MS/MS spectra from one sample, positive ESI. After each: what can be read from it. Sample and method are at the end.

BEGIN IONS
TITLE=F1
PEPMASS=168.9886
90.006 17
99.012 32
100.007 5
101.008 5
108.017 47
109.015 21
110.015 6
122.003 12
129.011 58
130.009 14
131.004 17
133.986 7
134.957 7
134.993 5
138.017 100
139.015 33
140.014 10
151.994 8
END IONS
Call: Reads as magnesium adduct ion (MgC6H6O2Cl+). It comes off at 0.7 min.

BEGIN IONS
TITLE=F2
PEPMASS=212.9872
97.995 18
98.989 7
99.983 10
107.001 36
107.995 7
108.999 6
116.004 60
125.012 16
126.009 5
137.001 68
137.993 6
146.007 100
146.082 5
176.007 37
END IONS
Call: Candidate ion formulas, none certain: C8H6ClN2OS+ (66% of fragment height). If right, neutral C8H5ClN2OS, [M+H]+. If C8H6ClN2OS+: peaks explained: 126.009 C6H5ClN+, 98.989 C4H3OS+. It comes off at 2.5 min.

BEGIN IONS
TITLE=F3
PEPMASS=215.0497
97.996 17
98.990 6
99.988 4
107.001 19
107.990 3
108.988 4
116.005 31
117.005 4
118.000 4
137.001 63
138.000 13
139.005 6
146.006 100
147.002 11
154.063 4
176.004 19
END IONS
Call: Candidate ion formulas, none certain: C8H11N2O3S+ (77% of fragment height). It comes off at 3.4 min.

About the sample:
Source given for the study: Fungi
Mass spectrometer: maXis
Study design: A collection of fungal isolates from varied environments profiled by LC-MS on a maXis instrument for the GNPS platform.
Method: maXis
Study: Fungi Collection
